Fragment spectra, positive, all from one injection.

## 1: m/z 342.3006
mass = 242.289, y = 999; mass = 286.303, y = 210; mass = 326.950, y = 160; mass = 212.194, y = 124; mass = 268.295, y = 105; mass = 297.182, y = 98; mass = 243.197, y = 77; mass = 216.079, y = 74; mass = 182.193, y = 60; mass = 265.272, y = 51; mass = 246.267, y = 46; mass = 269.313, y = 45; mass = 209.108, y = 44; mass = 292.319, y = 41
Tentative composition C20H40NO3+. Some main peaks are unassigned, so the spectrum may be mixed. tR 18.7 min.

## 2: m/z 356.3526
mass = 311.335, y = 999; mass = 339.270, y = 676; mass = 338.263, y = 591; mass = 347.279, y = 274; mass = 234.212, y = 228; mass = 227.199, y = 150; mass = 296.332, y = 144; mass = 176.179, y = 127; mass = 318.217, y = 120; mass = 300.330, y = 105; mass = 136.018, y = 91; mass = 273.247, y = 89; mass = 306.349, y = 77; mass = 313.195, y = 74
Tentative composition C22H46NO2+. Some main peaks are unassigned, so the spectrum may be mixed. tR 18.7 min.

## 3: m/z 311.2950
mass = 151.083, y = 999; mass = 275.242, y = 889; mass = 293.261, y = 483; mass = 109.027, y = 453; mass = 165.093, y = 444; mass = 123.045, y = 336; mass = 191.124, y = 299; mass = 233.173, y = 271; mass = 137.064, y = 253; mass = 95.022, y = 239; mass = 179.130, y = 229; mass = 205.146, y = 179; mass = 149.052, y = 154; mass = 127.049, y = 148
Tentative composition C20H39O2+. Some main peaks are unassigned, so the spectrum may be mixed. tR 18.8 min.

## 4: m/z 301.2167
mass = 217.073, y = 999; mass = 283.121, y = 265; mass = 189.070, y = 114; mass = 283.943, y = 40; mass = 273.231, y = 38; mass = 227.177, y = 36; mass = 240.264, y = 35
The ion is C20H29O2+. This scan alone may not settle the call. Some main peaks are unassigned, so the spectrum may be mixed. tR 18.8 min.

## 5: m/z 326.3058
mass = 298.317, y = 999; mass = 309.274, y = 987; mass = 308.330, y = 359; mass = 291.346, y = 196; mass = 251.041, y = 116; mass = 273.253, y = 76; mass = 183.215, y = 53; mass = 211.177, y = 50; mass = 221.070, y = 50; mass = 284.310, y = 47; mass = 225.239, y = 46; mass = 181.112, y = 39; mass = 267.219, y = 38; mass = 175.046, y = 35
Tentative composition C20H40NO2+. Some main peaks are unassigned, so the spectrum may be mixed. tR 18.9 min.

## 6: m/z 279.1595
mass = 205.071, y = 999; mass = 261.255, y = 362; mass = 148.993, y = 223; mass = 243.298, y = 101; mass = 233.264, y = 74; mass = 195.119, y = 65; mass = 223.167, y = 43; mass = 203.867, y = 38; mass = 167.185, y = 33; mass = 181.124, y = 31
The ion is C16H23O4+. This scan alone may not settle the call. Some main peaks are unassigned, so the spectrum may be mixed. tR 19.0 min.

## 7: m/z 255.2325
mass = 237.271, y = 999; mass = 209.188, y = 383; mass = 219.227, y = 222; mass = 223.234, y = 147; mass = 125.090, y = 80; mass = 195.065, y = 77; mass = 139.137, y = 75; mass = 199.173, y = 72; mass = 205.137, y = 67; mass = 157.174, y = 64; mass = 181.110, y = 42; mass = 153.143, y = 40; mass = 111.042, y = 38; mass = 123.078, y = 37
The ion is C16H31O2+. This scan alone may not settle the call. Some main peaks are unassigned, so the spectrum may be mixed. tR 19.0 min.

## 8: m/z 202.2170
mass = 202.217, y = 999, label = precursor; mass = 142.159, y = 202, label = C9H20N+ (loss of C3H8O); mass = 184.206, y = 13, label = C12H26N+ (loss of H2O); mass = 128.954, y = 10; mass = 146.155, y = 7
C12H28NO+; most likely C12H27NO as [M+H]+. No structure assigned. tR 19.0 min.

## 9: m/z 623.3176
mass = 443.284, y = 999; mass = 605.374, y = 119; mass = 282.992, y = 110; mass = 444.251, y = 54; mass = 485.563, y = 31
The ion is C27H53NaO12P+. This scan alone may not settle the call. tR 19.1 min.

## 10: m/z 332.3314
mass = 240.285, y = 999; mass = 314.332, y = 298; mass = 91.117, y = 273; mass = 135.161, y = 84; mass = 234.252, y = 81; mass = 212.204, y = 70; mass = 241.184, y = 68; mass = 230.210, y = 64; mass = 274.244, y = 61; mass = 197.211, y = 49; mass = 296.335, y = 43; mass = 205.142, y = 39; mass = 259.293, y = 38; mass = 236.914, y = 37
The ion is C23H42N+. This scan alone may not settle the call. Some main peaks are unassigned, so the spectrum may be mixed. tR 19.1 min.

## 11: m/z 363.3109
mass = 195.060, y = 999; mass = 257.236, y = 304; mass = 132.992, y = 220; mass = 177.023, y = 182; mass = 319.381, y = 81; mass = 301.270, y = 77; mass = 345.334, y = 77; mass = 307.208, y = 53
The ion is C20H43O5+. This scan alone may not settle the call. Some main peaks are unassigned, so the spectrum may be mixed. tR 19.2 min.

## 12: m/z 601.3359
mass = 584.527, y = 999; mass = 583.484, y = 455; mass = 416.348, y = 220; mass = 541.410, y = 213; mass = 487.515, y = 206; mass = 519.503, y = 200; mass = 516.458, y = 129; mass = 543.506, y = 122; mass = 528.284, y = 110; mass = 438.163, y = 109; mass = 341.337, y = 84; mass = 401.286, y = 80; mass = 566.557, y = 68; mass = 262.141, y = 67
Tentative composition C27H54O12P+. Another ion of the same compound would help confirm this. Some main peaks are unassigned, so the spectrum may be mixed. tR 19.2 min.

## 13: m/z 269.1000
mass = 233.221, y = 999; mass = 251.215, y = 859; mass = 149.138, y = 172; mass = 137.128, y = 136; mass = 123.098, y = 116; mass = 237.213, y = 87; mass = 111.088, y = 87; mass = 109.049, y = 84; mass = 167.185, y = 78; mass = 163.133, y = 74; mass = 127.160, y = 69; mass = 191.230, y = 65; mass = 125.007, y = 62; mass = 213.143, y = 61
No annotation. tR 19.2 min.

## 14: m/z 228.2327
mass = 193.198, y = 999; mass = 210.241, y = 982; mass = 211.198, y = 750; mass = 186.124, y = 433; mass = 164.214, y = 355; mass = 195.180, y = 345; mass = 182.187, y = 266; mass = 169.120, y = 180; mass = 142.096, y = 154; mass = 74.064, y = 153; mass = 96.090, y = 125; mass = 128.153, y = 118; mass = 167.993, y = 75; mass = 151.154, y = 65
Tentative composition C14H30NO+. This scan alone may not settle the call. Some main peaks are unassigned, so the spectrum may be mixed. tR 19.3 min.

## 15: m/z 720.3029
mass = 703.276, y = 999, label = C39H43O12+ (loss of NH3); mass = 149.024, y = 665, label = C8H5O3+; mass = 235.097, y = 590, label = C13H15O4+; mass = 401.124, y = 456, label = C21H21O8+; mass = 617.202, y = 347, label = C34H33O11+; mass = 383.113, y = 312, label = C21H19O7+; mass = 199.076, y = 279, label = C13H11O2+; mass = 217.086, y = 172, label = C13H13O3+; mass = 469.186, y = 155, label = C26H29O8+; mass = 184.074, y = 89; mass = 303.159, y = 58, label = C18H23O4+; mass = 433.166, y = 43, label = C26H25O6+
Tentative composition C39H46NO12+. tR 19.3 min.

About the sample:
Organism or sample type: Homo sapiens
MS platform: LTQ Orbitrap Velos
Study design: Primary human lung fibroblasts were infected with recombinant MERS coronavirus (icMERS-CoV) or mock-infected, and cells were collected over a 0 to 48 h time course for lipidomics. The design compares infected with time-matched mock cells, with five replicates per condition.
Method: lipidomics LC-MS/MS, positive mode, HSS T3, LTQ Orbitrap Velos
Treatment: icMERS-CoV infection
Material: primary lung fibroblasts
Time: 48 h
Project: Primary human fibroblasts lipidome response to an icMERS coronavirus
